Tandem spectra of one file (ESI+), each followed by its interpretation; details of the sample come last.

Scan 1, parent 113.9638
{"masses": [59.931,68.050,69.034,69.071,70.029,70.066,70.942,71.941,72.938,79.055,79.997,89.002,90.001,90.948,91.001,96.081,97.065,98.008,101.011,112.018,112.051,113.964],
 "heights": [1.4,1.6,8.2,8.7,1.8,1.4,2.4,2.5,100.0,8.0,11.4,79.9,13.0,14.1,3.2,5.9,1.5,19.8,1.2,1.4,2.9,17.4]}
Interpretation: Likely inorganic or metal-containing ion. This scan alone may not settle the call. Estimated probability 0.77. Eluted at 357 s.

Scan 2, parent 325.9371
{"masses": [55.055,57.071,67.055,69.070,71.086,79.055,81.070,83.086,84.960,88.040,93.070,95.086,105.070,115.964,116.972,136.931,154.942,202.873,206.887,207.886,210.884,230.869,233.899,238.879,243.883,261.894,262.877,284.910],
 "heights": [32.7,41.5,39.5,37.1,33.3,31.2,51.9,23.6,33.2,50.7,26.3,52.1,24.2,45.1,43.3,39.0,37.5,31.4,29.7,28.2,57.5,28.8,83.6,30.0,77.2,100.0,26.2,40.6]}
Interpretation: Likely inorganic or metal-containing ion. This scan alone may not settle the call. Estimated probability 0.78. Eluted at 349 s.

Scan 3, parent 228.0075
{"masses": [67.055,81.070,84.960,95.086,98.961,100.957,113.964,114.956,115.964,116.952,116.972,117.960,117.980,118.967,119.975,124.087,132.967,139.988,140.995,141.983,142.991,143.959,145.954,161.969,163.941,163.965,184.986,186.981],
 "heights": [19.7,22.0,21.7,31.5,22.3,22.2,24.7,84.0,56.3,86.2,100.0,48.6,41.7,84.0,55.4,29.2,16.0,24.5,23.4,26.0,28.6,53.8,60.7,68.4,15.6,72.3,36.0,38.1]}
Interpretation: Likely inorganic or metal-containing ion. Estimated probability 0.80. Eluted at 353 s.

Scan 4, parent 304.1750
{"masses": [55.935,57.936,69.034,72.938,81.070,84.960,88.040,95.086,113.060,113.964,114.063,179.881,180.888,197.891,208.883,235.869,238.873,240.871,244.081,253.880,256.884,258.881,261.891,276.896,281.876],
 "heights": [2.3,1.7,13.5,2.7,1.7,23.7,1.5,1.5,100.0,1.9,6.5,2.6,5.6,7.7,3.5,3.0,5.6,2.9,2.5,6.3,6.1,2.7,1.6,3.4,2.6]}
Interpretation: Tentatively C=C(C)C(=O)OCCOCCOCCOC(=O)C(=C)C (C14H22O6, [M+NH4]+). Estimated probability 0.67. Eluted at 366 s.
Peaks: 113.060: C6H9O2+ | 69.034: C4H5O+
Possible structures for C14H22O6 [M+NH4]+ (probability): C=C(C)C(=O)OCCOCCOCCOC(=O)C(=C)C, p=67% | other, p=33%

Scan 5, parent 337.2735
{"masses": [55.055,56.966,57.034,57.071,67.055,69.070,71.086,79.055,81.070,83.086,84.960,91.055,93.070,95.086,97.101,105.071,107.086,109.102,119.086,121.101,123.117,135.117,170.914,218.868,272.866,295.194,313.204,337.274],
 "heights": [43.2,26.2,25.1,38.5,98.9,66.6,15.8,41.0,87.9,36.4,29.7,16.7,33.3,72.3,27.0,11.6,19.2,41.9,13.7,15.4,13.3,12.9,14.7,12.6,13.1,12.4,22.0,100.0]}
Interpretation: Tentatively the lipid MG 18:2 (C21H38O4, [M+H-H2O]+). Estimated probability 0.59. Eluted at 354 s.
Peaks: 337.274: C21H37O3+ precursor | 135.117: C10H15+ | 123.117: C9H15+ | 121.101: C9H13+ | 119.086: C9H11+ | 109.102: C8H13+ | 107.086: C8H11+ | 105.071: C8H9+ | 97.101: C7H13+ | 95.086: C7H11+ | 93.070: C7H9+ | 91.055: C7H7+ | 83.086: C6H11+ | 81.070: C6H9+ | 79.055: C6H7+ | 71.086: C5H11+ | 69.070: C5H9+ | 67.055: C5H7+ | 57.071: C4H9+ | 57.034: C3H5O+ | 55.055: C4H7+

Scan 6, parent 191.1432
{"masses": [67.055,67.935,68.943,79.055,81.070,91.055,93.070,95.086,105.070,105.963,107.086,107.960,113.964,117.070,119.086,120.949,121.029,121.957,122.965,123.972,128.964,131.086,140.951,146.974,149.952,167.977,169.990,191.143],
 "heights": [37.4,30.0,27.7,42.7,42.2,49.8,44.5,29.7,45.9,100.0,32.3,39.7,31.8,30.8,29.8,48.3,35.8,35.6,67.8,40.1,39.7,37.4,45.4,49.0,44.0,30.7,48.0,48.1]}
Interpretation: Tentative composition C13H19O+. Much of the strong signal is not assigned to this ion. Eluted at 351 s.

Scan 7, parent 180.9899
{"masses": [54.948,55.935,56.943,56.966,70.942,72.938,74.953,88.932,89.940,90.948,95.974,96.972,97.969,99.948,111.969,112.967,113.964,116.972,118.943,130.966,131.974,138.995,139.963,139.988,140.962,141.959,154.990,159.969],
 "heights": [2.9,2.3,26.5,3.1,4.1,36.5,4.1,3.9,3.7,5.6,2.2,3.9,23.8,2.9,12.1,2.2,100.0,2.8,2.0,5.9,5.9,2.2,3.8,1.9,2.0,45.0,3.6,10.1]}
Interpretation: Likely inorganic or metal-containing ion. Estimated probability 0.80. Eluted at 365 s.

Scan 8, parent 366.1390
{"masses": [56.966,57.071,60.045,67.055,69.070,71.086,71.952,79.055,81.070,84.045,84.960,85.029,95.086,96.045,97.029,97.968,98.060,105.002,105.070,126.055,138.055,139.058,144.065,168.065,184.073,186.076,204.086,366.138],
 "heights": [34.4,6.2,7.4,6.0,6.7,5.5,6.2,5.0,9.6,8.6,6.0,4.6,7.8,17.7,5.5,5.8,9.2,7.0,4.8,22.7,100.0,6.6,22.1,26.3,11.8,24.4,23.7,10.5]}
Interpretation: Likely Gal.beta.1-4GlcNAc, CC(=O)NC1C(O)OC(CO)C(OC2OC(CO)C(O)C(O)C2O)C1O or a close isomer (C14H25NO11, [M+H-H2O]+). Class: Organooxygen compounds. Estimated probability 0.85. Eluted at 350 s.
Peaks: 366.138: C14H24NO10+ precursor | 204.086: C8H14NO5+ | 186.076: C8H12NO4+ | 184.073: C9H12O4+• | 168.065: C8H10NO3+ | 144.065: C6H10NO3+ | 138.055: C7H8NO2+ | 126.055: C6H8NO2+ | 105.070: C8H9+ | 98.060: C5H8NO+ | 97.029: C5H5O2+ | 96.045: C5H6NO+ | 95.086: C7H11+ | 85.029: C4H5O2+ | 84.045: C4H6NO+ | 81.070: C6H9+ | 79.055: C6H7+ | 71.086: C5H11+ | 69.070: C5H9+ | 67.055: C5H7+ | 60.045: C2H6NO+ | 57.071: C4H9+
Possible structures (probability): Glycan Lacto-N-biose, CC(=O)NC1C(O)OC(CO)C(O)C1OC1OC(CO)C(O)C(O)C1O as [M+H-H2O]+, p=17% | Gal.beta.1-4GlcNAc, CC(=O)NC1C(O)OC(CO)C(OC2OC(CO)C(O)C(O)C2O)C1O as [M+H-H2O]+, p=8% | GlcNAcbeta1-3Galbeta, CC(=O)NC1C(OC2C(O)C(O)OC(CO)C2O)OC(CO)C(O)C1O as [M+H-H2O]+, p=4% | CC(=O)NC1C2OCC(O2)C(OC2OC(CO)C(O)C(O)C2O)C1O as [M+H]+, p=4% | other, p=67%

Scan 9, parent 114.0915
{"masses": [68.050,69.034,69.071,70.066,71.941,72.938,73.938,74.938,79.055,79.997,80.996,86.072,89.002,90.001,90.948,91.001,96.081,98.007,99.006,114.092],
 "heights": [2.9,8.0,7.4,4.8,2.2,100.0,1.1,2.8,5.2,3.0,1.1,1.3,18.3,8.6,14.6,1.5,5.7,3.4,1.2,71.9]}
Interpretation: Tentative composition C6H12NO+. Much of the strong signal is not assigned to this ion. Eluted at 365 s.

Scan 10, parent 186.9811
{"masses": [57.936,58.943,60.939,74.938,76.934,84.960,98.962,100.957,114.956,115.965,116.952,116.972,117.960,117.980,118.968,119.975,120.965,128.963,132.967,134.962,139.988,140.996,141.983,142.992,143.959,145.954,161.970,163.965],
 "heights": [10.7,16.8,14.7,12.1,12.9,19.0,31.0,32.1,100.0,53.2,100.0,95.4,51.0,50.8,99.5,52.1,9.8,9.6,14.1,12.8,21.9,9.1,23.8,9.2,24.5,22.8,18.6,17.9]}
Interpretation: Likely inorganic or metal-containing ion. Estimated probability 0.80. Eluted at 351 s.

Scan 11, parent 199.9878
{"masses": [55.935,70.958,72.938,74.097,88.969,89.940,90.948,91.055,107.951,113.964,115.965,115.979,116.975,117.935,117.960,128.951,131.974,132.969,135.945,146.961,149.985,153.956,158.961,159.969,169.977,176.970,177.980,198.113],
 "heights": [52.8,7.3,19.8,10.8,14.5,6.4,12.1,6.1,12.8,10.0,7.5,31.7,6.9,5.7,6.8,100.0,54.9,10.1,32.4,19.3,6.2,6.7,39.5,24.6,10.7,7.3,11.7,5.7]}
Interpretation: Likely inorganic or metal-containing ion. Estimated probability 0.80. Eluted at 364 s.

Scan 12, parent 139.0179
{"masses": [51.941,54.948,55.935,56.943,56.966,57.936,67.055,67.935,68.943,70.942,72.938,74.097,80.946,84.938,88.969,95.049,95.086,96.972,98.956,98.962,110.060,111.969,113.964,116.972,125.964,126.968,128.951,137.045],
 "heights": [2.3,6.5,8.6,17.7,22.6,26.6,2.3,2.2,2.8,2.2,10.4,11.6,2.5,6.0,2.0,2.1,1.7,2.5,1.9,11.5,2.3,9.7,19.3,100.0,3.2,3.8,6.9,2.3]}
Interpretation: Likely inorganic or metal-containing ion. Estimated probability 0.80. Eluted at 367 s.

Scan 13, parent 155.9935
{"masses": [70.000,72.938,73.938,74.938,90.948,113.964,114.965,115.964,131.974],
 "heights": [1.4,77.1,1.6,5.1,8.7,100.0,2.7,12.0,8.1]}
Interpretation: Likely inorganic or metal-containing ion. Estimated probability 0.80. Eluted at 361 s.

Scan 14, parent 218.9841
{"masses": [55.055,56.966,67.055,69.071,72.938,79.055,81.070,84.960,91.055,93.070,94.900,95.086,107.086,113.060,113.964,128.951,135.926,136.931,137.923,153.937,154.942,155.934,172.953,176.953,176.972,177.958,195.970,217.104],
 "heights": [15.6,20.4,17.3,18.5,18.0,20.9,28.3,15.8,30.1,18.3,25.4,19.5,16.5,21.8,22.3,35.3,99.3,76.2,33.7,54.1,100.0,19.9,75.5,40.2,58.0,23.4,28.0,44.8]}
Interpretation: Likely inorganic or metal-containing ion. Estimated probability 0.80. Eluted at 358 s.

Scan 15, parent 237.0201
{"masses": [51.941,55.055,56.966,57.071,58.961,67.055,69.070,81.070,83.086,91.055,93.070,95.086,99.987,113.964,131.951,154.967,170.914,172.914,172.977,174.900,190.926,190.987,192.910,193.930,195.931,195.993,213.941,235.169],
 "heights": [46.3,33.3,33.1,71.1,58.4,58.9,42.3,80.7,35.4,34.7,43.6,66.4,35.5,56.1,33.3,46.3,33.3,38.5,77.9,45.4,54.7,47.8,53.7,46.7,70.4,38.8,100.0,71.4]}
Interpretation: Likely inorganic or metal-containing ion. Estimated probability 0.80. Eluted at 352 s.

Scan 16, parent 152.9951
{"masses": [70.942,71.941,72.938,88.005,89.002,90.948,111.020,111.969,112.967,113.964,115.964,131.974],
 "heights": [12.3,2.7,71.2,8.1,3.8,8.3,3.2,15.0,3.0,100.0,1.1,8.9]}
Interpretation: Likely inorganic or metal-containing ion. Estimated probability 0.80. Eluted at 358 s.

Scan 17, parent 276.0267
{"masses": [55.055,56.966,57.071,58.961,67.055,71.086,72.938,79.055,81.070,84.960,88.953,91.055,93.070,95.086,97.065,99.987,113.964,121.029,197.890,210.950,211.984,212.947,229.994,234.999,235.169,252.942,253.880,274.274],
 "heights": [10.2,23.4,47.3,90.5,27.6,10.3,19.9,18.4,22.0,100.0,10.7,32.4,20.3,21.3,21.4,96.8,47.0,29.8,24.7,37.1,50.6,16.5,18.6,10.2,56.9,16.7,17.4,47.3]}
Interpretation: Likely inorganic or metal-containing ion. Estimated probability 0.80. Eluted at 357 s.

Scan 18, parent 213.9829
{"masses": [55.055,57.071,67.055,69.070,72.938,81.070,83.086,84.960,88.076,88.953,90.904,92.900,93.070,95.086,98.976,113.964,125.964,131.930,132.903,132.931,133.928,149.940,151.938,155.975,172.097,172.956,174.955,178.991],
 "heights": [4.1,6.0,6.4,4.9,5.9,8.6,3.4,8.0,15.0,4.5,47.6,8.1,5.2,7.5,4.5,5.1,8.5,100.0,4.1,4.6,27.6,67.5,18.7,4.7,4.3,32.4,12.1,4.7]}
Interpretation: Likely inorganic or metal-containing ion. Estimated probability 0.80. Eluted at 354 s.

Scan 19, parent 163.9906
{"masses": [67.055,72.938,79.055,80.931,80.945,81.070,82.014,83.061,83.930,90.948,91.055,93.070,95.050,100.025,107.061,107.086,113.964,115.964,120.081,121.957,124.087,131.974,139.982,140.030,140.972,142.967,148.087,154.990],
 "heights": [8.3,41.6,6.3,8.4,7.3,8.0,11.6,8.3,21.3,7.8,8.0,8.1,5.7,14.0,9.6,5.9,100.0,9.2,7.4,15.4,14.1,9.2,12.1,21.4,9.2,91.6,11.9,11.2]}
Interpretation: Probably not a sample metabolite as such: iron adduct ion, FeC5H6N3+. Estimated probability 0.95. Eluted at 354 s.

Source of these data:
Species: Mus musculus
MS platform: Q Exactive
Run details: extract: methanol-water (1:1); material: heart slices; method: C8 column, positive mode, Q Exactive; latitude and longitude as deposited: 35.19 N, 97.44 W
Dataset: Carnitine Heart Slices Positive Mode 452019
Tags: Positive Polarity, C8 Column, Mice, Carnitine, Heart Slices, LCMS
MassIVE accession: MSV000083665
